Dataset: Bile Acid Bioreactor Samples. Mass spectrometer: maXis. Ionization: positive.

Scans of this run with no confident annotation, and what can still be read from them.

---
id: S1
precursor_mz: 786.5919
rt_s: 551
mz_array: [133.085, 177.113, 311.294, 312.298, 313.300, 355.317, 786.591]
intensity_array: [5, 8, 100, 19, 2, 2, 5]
ion: ["C6H13O3+", "C8H17O4+", "C20H39O2+", null, null, null, "C40H84NO13+ (precursor)"]
Annotation: Tentatively CCCCCCCCCCCCCCCCCC(=O)OCCOCCOCCOCCOCCOCCOCCOCCOCCOCCOCCO or a related isomer (C40H80O13, [M+NH4]+). Class: Fatty Acyls.
Structure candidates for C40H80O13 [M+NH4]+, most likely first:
  CCCCCCCCCCCCCCCCCC(=O)OCCOCCOCCOCCOCCOCCOCCOCCOCCOCCOCCO, p=0.66
  other, p=0.34

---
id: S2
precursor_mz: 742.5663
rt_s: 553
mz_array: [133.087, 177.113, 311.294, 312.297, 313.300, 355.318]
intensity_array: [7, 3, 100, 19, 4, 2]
ion: ["C6H13O3+", null, "C20H39O2+", null, null, null]
Annotation: Tentatively CCCCCCCCCCCCCCCCCC(=O)OCCOCCOCCOCCOCCOCCOCCOCCOCCOCCO or a related isomer (C38H76O12, [M+NH4]+). Class: Fatty Acyls.
Structure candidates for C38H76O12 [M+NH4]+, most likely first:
  CCCCCCCCCCCCCCCCCC(=O)OCCOCCOCCOCCOCCOCCOCCOCCOCCOCCO, p=0.69
  other, p=0.31

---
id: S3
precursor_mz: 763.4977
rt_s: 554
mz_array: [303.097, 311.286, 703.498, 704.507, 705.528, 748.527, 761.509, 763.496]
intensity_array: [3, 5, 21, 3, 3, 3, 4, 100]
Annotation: The ion is C38H76KO12+. This ion alone may not settle the call.
